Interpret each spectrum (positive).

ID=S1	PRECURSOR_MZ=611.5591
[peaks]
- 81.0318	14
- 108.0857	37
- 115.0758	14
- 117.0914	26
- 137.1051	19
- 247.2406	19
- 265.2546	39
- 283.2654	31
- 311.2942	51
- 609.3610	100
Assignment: Tentative composition C38H75O5+. Eluted at 572 s.

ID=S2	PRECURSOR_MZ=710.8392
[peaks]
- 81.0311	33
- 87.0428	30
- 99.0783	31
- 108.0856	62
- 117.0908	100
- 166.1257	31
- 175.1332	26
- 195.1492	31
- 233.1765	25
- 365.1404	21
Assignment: Fragments with one fitting formula: 117.0908 C6H13O2+. Formula: undetermined. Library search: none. Eluted at 572 s.

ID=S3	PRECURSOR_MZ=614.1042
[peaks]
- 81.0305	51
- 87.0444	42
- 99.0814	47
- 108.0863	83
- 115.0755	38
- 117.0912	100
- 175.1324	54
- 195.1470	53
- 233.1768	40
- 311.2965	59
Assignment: Fragments with one fitting formula: 117.0912 C6H13O2+, 115.0755 C6H11O2+, 87.0444 C4H7O2+. Formula: undetermined. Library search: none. Eluted at 574 s.

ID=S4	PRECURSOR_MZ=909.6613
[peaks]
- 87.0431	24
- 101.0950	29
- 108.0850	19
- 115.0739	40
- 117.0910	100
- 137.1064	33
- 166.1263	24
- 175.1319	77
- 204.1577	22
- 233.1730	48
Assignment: Fragments with one fitting formula: 117.0910 C6H13O2+. Formula: undetermined. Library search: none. Eluted at 575 s.

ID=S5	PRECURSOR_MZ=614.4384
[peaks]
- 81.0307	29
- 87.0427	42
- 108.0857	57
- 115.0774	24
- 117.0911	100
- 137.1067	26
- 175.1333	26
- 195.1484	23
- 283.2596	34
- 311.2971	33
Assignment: Fragments with one fitting formula: 137.1067 C8H13N2+, 117.0911 C6H13O2+. Formula: undetermined. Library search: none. Eluted at 575 s.

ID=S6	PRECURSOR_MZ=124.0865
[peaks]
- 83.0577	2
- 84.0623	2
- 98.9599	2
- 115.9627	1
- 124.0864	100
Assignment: Composition C6H10N3+; not identified further. This scan alone may not settle the call. Eluted at 579 s.

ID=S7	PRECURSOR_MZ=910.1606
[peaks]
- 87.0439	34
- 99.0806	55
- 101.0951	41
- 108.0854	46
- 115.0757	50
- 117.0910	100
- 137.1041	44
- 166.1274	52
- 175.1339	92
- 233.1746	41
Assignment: Fragments with one fitting formula: 117.0910 C6H13O2+, 115.0757 C6H11O2+, 99.0806 C6H11O+, 87.0439 C4H7O2+. Formula: undetermined. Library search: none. Eluted at 580 s.

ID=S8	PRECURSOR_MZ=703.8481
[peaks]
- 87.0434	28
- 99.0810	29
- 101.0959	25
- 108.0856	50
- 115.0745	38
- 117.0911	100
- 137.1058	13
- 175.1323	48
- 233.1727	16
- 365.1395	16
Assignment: Fragments with one fitting formula: 117.0911 C6H13O2+, 101.0959 C6H13O+. Formula: undetermined. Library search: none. Eluted at 581 s.

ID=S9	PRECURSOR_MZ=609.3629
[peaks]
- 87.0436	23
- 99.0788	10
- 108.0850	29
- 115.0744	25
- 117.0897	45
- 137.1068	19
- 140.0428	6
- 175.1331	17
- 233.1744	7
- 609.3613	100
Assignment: Fragments with one fitting formula: 137.1068 C8H13N2+, 87.0436 C4H7O2+. Formula: undetermined. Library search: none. Eluted at 581 s.

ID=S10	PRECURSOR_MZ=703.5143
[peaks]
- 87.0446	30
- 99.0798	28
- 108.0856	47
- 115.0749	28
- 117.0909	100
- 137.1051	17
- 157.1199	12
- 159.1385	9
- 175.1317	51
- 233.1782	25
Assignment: Fragments with one fitting formula: 117.0909 C6H13O2+, 115.0749 C6H11O2+. Formula: undetermined. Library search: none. Eluted at 582 s.

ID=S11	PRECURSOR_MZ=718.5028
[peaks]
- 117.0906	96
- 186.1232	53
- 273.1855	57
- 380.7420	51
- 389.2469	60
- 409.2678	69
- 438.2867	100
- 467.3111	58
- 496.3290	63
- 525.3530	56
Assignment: Fragments with one fitting formula: 117.0906 C6H13O2+. Formula: undetermined. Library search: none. Eluted at 585 s.

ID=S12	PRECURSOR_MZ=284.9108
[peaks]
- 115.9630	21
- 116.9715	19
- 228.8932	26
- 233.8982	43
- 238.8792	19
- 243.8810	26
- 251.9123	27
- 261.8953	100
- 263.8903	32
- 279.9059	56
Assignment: Reads as inorganic or metal-containing ion. Eluted at 585 s.

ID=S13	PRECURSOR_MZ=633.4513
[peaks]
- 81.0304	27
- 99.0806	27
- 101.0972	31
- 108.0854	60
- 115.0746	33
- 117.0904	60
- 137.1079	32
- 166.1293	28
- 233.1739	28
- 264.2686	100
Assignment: Fragments with one fitting formula: 99.0806 C6H11O+. Formula: undetermined. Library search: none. Eluted at 587 s.

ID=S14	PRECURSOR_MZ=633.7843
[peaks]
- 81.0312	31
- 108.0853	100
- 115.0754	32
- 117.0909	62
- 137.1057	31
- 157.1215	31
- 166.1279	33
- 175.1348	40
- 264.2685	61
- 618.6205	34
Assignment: Fragments with one fitting formula: 117.0909 C6H13O2+, 115.0754 C6H11O2+. Formula: undetermined. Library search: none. Eluted at 588 s.

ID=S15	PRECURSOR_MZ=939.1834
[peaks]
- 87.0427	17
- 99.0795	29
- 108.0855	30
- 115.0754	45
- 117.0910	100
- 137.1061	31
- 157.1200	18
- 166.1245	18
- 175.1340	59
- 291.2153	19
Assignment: Fragments with one fitting formula: 117.0910 C6H13O2+, 115.0754 C6H11O2+. Formula: undetermined. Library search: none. Eluted at 593 s.

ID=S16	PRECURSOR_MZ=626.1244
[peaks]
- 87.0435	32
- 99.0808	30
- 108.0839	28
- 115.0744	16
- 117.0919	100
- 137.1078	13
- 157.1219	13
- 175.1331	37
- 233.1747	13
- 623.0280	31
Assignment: Fragments with one fitting formula: 157.1219 C9H17O2+, 99.0808 C6H11O+, 87.0435 C4H7O2+. Formula: undetermined. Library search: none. Eluted at 593 s.

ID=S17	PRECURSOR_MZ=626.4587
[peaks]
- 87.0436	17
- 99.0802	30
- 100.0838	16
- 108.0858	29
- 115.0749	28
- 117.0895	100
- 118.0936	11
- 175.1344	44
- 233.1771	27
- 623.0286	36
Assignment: Fragments with one fitting formula: 115.0749 C6H11O2+, 99.0802 C6H11O+, 87.0436 C4H7O2+. Formula: undetermined. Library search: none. Eluted at 594 s.

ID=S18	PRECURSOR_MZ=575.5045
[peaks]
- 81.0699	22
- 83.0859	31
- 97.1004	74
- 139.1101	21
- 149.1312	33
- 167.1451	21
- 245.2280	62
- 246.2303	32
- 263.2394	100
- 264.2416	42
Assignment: Tentative composition C37H67O4+. Eluted at 595 s.

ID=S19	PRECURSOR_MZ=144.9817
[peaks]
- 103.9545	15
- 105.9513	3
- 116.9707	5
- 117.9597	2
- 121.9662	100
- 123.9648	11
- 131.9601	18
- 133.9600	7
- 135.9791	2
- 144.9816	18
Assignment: Reads as inorganic or metal-containing ion. Eluted at 597 s.

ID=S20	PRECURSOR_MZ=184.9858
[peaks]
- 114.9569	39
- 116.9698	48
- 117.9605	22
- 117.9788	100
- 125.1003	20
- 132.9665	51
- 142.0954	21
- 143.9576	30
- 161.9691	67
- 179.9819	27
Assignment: Reads as inorganic or metal-containing ion. Eluted at 598 s.

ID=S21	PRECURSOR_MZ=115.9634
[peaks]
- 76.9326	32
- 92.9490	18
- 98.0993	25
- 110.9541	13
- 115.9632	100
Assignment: Reads as inorganic or metal-containing ion. Eluted at 600 s.

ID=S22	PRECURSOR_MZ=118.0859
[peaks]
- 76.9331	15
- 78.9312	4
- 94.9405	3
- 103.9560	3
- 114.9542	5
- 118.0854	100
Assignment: Composition C5H12NO2+; not identified further. This scan alone may not settle the call. Eluted at 601 s.

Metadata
Organism: Homo sapiens
MS platform: maXis
Preparation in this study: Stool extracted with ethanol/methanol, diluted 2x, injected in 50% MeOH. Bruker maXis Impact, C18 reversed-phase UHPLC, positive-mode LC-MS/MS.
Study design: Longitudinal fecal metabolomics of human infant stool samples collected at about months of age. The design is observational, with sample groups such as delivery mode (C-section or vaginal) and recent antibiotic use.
Material: stool
Extract: 90% EtOH
Clinical group: born by C-section
Treatment: antibiotic use within <1 week
Data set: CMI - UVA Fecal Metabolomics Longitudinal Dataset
